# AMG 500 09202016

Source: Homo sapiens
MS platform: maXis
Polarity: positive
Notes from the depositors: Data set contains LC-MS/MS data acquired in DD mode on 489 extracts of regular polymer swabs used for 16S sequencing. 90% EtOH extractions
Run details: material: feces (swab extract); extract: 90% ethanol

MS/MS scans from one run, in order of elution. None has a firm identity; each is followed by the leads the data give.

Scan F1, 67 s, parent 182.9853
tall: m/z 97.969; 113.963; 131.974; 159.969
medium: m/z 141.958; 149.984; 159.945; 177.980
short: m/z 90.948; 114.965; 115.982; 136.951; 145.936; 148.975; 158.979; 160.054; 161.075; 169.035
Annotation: Likely inorganic or metal-containing ion. (p = 0.80)

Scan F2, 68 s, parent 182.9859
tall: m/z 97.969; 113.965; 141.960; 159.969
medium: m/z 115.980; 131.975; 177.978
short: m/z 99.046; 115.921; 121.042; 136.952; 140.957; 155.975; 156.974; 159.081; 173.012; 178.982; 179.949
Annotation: Likely inorganic or metal-containing ion. (p = 0.80)

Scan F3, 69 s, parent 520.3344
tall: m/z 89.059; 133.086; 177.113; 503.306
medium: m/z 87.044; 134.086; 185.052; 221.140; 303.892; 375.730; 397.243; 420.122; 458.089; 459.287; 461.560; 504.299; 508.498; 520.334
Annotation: Ion formula probably C22H50NO12+. Class: Organooxygen compounds. (p = 0.85).
Assigned peaks: 520.334 C22H50NO12+ (precursor) | 504.299 C21H46NO12+ | 503.306 C22H47O12+ | 221.140 C13H19NO2+• | 177.113 C8H17O4+ | 133.086 C6H13O3+ | 89.059 C4H9O2+ | 87.044 C4H7O2+

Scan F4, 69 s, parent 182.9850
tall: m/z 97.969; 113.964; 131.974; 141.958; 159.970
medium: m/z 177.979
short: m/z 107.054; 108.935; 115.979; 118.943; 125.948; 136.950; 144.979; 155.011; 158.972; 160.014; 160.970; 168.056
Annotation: Likely inorganic or metal-containing ion. (p = 0.80)

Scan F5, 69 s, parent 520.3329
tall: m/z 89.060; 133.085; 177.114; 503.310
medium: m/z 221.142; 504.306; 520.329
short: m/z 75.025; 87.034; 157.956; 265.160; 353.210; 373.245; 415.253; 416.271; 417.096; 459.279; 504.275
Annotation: The ion is C22H50NO12+. This scan alone may not settle the call. (p = 0.96).
Assigned peaks: 520.329 C22H50NO12+ (precursor) | 459.279 C20H43O11+ | 415.253 C18H39O10+ | 221.142 C13H19NO2+• | 177.114 C11H15NO+• | 133.085 C6H13O3+ | 89.060 C4H9O2+

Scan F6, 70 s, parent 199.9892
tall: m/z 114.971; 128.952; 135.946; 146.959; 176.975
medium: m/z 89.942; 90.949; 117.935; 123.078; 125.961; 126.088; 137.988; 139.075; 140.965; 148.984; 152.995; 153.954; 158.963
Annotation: Likely inorganic or metal-containing ion. (p = 0.80)

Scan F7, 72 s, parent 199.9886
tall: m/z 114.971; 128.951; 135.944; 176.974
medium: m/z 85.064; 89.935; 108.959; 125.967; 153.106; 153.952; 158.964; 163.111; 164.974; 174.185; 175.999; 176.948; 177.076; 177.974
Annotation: Likely inorganic or metal-containing ion. This scan alone may not settle the call. (p = 0.78)

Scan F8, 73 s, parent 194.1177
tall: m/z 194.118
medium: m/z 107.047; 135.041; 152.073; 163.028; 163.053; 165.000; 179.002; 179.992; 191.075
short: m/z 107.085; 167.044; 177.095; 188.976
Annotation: The ion is C11H16NO2+.

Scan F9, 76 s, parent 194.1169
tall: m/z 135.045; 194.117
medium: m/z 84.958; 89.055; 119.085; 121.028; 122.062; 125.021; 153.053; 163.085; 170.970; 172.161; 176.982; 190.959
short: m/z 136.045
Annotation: Ion formula probably C11H16NO2+.

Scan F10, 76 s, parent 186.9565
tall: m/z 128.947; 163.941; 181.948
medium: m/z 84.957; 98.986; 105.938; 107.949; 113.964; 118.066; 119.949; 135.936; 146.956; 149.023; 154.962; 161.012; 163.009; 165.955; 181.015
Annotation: Likely inorganic or metal-containing ion. This scan alone may not settle the call. (p = 0.78)

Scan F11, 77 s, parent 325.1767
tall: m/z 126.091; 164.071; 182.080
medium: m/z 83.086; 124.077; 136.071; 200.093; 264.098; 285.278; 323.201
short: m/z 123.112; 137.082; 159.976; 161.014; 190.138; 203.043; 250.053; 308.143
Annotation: Ion formula probably C16H25N2O5+. This scan alone may not settle the call. (p = 0.77).
Assigned peaks: 182.080 C9H12NO3+ | 164.071 C9H10NO2+ | 126.091 C7H12NO+ | 124.077 C7H10NO+ | 83.086 C6H11+

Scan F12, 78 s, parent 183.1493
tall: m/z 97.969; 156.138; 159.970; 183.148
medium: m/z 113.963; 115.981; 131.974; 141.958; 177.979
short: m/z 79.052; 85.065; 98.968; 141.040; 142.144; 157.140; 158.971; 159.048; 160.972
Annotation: C10H19N2O+; most likely C10H18N2O as [M+H]+. No structure assigned. Some main peaks are unassigned, so the spectrum may be mixed.

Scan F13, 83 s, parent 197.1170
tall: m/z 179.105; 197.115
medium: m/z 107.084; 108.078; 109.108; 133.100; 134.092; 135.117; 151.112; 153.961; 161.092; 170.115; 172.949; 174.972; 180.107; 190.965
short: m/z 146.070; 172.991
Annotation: Neutral losses: H2O to 179.105, CH2O2 to 151.112, CH2O2 + H2O to 133.100. Fragments with one fitting formula: 151.112 C10H15O+, 135.117 C10H15+.

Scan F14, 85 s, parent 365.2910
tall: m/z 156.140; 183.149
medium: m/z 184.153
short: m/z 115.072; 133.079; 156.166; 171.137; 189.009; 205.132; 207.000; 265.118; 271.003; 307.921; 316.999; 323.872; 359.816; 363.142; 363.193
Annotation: Ion formula probably C20H37N4O2+. (p = 0.60).
Assigned peaks: 205.132 C12H17N2O+ | 183.149 C10H19N2O+ | 171.137 C10H19O2+

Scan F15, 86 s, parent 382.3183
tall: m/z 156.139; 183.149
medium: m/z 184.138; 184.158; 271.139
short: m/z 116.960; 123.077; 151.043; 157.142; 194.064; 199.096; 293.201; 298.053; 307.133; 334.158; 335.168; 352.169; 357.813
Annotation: Ion formula probably C20H40N5O2+. This ion alone may not settle the call. (p = 0.53).
Assigned peaks: 183.149 C10H19N2O+ | 156.139 C9H18NO+

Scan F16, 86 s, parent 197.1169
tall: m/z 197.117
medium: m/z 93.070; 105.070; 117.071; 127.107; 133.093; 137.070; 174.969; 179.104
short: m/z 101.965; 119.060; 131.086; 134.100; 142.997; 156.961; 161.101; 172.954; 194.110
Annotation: C11H17O3+; most likely C11H16O3 as [M+H]+. No structure assigned.

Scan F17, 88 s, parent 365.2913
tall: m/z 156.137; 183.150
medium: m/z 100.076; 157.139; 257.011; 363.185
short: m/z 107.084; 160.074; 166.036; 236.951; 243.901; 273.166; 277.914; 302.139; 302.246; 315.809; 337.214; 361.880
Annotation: Ion formula probably C20H37N4O2+. This ion alone may not settle the call. (p = 0.53).
Assigned peaks: 183.150 C10H19N2O+ | 156.137 C9H18NO+ | 100.076 C5H10NO+

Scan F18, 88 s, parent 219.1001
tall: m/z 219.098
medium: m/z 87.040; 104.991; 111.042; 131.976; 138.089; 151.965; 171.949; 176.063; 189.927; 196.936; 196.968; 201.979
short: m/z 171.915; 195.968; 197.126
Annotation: Ion formula probably C11H16NaO3+. This ion alone may not settle the call.

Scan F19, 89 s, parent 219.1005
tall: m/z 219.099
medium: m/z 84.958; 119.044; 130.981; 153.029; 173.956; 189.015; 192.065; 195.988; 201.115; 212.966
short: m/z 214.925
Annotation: Ion formula probably C11H16NaO3+. This ion alone may not settle the call.

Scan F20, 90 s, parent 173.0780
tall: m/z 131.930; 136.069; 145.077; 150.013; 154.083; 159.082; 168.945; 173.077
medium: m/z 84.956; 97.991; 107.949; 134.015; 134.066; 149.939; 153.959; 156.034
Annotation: The ion is C6H14NaO4+. This ion alone may not settle the call. Some main peaks are unassigned, so the spectrum may be mixed.

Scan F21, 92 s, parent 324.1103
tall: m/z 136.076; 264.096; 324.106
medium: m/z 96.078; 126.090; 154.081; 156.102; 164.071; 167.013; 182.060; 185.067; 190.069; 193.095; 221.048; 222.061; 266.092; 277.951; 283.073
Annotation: Fragments with one fitting formula: 156.102 C8H14NO2+, 136.076 C8H10NO+. Possible markers: 136.076 (tyrosine immonium).

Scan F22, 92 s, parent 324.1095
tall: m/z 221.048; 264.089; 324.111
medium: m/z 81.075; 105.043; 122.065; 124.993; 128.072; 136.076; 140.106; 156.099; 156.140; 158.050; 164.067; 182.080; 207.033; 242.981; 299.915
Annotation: Neutral losses: C2H4O2 to 264.089. Fragments with one fitting formula: 136.076 C8H10NO+. Possible markers: 136.076 (tyrosine immonium).

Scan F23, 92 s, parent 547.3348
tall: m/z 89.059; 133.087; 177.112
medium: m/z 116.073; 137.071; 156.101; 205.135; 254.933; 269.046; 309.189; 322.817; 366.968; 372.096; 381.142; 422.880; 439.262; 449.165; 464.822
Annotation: Ion formula probably C24H51O13+.

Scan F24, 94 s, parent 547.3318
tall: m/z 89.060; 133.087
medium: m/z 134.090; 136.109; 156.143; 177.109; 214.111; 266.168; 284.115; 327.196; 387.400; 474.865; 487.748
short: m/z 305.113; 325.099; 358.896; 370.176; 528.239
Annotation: Likely dodecaethylene glycol, OCCOCCOCCOCCOCCOCCOCCOCCOCCOCCOCCOCCO (C24H50O13, [M+H]+).

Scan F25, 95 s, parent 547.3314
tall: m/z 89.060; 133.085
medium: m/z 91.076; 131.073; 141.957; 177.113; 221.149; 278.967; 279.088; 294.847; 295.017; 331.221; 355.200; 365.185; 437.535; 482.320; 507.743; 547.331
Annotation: Likely dodecaethylene glycol, OCCOCCOCCOCCOCCOCCOCCOCCOCCOCCOCCOCCO (C24H50O13, [M+H]+). This scan alone may not settle the call. (p = 0.78).
Possible structures for C24H50O13 [M+H]+ (probability): dodecaethylene glycol, OCCOCCOCCOCCOCCOCCOCCOCCOCCOCCOCCOCCO, p=0.78 | not listed, p=0.22
Assigned peaks: 547.331 C24H51O13+ (precursor) | 177.113 C8H17O4+ | 133.085 C6H13O3+ | 91.076 C4H11O2+ | 89.060 C4H9O2+
